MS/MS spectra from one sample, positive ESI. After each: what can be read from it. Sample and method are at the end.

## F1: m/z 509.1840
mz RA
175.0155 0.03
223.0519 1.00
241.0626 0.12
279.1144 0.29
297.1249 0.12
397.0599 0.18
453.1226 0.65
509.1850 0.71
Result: Likely metal adduct ion. It comes off at 12.0 min.

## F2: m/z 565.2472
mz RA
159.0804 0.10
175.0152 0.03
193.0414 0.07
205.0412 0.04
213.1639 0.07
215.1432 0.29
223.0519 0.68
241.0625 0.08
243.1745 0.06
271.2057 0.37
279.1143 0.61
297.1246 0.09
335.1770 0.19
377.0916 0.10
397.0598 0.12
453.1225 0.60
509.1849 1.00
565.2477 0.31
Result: Tentative composition C29H43O7P2+. It comes off at 12.0 min.
Peak formulas, by exact mass: 159.0804 = C11H11O+; 213.1639 = C16H21+; 215.1432 = C15H19O+; 223.0519 = C11H12O3P+; 241.0625 = C11H14O4P+; 243.1745 = C17H23O+; 271.2057 = C19H27O+; 279.1143 = C15H20O3P+; 297.1246 = C15H22O4P+; 335.1770 = C19H28O3P+; 377.0916 = C15H23O7P2+ loss of C14H20; 397.0598 = C17H19O7P2+ loss of C12H24; 453.1225 = C21H27O7P2+ loss of C8H16; 509.1849 = C25H35O7P2+ loss of C4H8; 565.2477 = precursor

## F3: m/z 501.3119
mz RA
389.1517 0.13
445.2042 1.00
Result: Tentative composition C30H46O4P+. A better scan would help confirm this. Some main peaks are unassigned, so the spectrum may be mixed. It comes off at 11.5 min.

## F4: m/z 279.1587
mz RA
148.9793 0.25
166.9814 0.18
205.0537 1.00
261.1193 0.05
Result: Tentative composition C16H23O4+. Some main peaks are unassigned, so the spectrum may be mixed. It comes off at 11.7 min.

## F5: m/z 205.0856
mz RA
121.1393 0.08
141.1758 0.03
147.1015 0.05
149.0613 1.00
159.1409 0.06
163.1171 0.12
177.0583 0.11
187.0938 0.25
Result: Composition C12H13O3+; not identified further. A better scan would help confirm this. Some main peaks are unassigned, so the spectrum may be mixed. It comes off at 12.0 min.

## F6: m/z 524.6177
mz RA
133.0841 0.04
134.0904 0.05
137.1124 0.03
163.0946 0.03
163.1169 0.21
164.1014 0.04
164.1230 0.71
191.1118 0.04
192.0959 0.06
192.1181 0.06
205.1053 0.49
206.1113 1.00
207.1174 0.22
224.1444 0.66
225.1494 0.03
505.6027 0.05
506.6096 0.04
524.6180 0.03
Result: Likely inorganic or metal-containing ion. A better scan would help confirm this. It comes off at 11.8 min.

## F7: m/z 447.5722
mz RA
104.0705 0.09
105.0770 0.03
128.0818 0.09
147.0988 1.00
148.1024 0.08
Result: Fragments with one fitting formula: 128.0818 C5H10N3O+, 104.0705 C4H10NO2+. It comes off at 11.7 min.

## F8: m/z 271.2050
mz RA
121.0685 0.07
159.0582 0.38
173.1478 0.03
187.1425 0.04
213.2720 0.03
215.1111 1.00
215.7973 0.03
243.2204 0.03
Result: Composition C19H27O+; not identified further. A better scan would help confirm this. Some main peaks are unassigned, so the spectrum may be mixed. It comes off at 12.1 min.

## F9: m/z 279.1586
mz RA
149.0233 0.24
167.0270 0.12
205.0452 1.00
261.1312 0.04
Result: Tentative composition C16H23O4+. Some main peaks are unassigned, so the spectrum may be mixed. It comes off at 11.2 min.

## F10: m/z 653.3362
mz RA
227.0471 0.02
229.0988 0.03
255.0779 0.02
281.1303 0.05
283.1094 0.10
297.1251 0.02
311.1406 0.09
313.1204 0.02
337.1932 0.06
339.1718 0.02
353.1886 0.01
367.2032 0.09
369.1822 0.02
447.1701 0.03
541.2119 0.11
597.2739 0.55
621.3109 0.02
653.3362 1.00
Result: Tentative formulas, best first: C34H55O8P2+ 0.85. The first would be C34H54O8P2 as [M+H]+. Under C34H55O8P2+: peaks explained: 597.2739 C30H47O8P2+, 541.2119 C26H39O8P2+, 447.1701 C20H33O7P2+, 367.2032 C20H32O4P+, 337.1932 C19H30O3P+, 313.1204 C15H22O5P+, 311.1406 C16H24O4P+, 283.1094 C14H20O4P+, 281.1303 C15H22O3P+, 229.0988 C11H18O3P+, 227.0471 C10H12O4P+. Precursor loses C4H8 to 597.2739. It comes off at 11.9 min.

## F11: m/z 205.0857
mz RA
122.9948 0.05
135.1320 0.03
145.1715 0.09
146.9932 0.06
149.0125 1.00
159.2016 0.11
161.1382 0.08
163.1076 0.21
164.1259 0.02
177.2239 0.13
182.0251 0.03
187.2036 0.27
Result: Tentative composition C12H13O3+. A better scan would help confirm this. Some main peaks are unassigned, so the spectrum may be mixed. It comes off at 11.1 min.

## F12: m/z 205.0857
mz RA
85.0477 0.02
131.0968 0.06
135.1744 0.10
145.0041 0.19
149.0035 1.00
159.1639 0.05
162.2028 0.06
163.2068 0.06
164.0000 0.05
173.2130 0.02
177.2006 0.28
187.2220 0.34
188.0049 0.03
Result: Tentative composition C12H13O3+. A better scan would help confirm this. Some main peaks are unassigned, so the spectrum may be mixed. It comes off at 11.5 min.

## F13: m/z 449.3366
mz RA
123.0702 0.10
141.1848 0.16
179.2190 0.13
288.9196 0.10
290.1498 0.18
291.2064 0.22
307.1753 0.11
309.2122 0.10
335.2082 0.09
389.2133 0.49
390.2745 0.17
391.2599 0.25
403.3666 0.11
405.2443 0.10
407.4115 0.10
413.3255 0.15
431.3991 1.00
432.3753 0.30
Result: Tentative composition C26H45N2O4+. A better scan would help confirm this. Some main peaks are unassigned, so the spectrum may be mixed. It comes off at 11.2 min.

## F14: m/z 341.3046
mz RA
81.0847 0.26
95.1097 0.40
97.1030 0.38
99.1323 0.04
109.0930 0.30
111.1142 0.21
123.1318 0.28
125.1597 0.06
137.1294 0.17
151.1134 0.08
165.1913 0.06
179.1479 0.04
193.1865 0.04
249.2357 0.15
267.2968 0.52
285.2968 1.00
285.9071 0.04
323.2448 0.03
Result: Composition C21H41O3+; not identified further. A better scan would help confirm this. Some main peaks are unassigned, so the spectrum may be mixed. It comes off at 11.7 min.

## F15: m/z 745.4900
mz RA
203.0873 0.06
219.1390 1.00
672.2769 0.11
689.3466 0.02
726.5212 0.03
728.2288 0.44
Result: Tentative composition C44H65N4O6+. Another ion of the same compound would help confirm this. It comes off at 11.1 min.

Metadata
Instrument: LTQ Velos ETD
Method: lipidomics LC-MS/MS positive mode
Run type: pooled QC
Project: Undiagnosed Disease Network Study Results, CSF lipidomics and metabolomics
